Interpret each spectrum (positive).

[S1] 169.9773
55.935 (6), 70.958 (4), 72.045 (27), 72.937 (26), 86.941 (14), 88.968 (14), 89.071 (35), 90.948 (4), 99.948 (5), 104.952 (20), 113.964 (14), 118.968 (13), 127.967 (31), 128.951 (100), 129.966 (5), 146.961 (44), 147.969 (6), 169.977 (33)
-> Reads as inorganic or metal-containing ion. Retention 13.3 min.

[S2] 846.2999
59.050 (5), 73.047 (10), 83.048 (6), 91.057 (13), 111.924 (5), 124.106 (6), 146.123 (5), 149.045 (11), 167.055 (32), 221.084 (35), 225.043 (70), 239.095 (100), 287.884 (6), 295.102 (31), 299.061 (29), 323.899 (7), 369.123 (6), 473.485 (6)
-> Reads as siloxane background ion. Retention 13.3 min.

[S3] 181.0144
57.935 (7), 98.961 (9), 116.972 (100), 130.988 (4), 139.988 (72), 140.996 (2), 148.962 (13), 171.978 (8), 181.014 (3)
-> Reads as inorganic or metal-containing ion. Retention 13.5 min.

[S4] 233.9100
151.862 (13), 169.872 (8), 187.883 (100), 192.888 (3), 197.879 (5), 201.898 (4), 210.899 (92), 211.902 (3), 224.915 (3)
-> Reads as inorganic or metal-containing ion. Retention 13.6 min.

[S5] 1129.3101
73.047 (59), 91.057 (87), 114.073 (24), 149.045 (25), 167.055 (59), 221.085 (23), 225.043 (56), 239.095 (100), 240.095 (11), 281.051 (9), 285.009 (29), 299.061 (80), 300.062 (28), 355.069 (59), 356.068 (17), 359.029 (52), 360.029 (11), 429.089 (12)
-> Reads as siloxane background ion. Retention 13.6 min.

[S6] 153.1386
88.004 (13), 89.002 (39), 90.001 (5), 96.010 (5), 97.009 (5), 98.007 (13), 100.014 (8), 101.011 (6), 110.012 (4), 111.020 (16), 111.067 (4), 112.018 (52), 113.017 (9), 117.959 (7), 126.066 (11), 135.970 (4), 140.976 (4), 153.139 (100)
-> Best ion formula, uncertain: C9H17N2+. Another ion of the same compound would help confirm this. Much of the strong signal is not assigned to this ion. Retention 13.7 min.

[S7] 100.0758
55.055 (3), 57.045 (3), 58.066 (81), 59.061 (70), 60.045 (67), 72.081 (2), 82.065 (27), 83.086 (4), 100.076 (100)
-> Neutral losses: H2O to 82.065, C2H2O to 58.066. Main product ions: 60.045 C2H6NO+, 58.066 C3H8N+. Likely formula C5H9NO ([M+H]+, ion C5H10NO+). Retention 13.7 min.

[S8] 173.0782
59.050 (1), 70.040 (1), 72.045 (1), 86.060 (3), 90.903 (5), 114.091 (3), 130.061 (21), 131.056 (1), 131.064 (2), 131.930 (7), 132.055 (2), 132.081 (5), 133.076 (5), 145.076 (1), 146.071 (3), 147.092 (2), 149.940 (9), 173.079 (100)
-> No annotation. Retention 13.7 min.

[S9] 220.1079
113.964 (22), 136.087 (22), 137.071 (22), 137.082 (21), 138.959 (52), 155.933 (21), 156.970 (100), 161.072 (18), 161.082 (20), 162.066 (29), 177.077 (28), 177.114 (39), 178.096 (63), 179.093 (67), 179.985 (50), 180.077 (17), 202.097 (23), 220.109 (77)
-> Neutral losses: H2O to 202.097, C2H2O to 178.096. Retention 13.7 min.

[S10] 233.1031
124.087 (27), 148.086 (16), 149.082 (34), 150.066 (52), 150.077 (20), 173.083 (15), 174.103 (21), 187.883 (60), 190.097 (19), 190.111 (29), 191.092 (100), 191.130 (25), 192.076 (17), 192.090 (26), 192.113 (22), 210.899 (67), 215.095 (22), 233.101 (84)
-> Neutral losses: C2H2O to 191.092, HNCO to 190.097, C2H4O2 to 173.083. Retention 13.7 min.

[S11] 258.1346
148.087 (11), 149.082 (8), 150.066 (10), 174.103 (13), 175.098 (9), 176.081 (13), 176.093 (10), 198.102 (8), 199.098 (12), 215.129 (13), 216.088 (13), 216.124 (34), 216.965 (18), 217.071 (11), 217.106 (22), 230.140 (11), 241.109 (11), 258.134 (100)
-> Neutral losses: CO to 230.140, C2H2O to 216.124, C3H6 to 216.088, HNCO to 215.129. Fragment formulas: 216.124 C11H14N5+, 216.088 C10H10N5O+, 215.129 C12H15N4+, 199.098 C11H11N4+, 176.081 C9H10N3O+, 174.103 C10H12N3+. Best ion formula, uncertain: C13H16N5O+. Retention 13.8 min.

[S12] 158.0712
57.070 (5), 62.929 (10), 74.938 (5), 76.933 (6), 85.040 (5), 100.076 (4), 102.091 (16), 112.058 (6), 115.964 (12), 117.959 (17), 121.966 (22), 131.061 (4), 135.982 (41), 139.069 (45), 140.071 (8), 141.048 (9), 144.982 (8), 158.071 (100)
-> Composition C9H8N3+; not identified further. Another ion of the same compound would help confirm this. Retention 13.8 min.

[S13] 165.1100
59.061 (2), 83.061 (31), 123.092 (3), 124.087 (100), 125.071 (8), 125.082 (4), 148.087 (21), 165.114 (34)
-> Ranked ion formulas (unconfirmed): C6H14N4Na+ (61% of fragment height). Retention 13.8 min.

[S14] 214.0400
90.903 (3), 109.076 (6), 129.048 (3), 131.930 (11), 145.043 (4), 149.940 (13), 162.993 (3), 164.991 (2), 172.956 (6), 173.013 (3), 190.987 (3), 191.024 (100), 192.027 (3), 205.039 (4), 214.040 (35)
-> Likely iron adduct ion: FeC7H14N2O2+. Retention 13.8 min.

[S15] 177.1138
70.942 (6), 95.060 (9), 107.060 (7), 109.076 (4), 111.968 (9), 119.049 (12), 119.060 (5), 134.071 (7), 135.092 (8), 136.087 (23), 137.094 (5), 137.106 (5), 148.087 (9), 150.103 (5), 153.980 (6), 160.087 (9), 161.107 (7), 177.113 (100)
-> Neutral losses: NH3 to 160.087, HCN to 150.103. Assigned ions: 160.087 C9H10N3+, 136.087 C7H10N3+, 95.060 C5H7N2+. Best ion formula, uncertain: C9H13N4+. Retention 13.9 min.

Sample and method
Instrument: Q Exactive
Sample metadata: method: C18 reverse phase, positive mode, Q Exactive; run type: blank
Title: ONR Primary - plasma
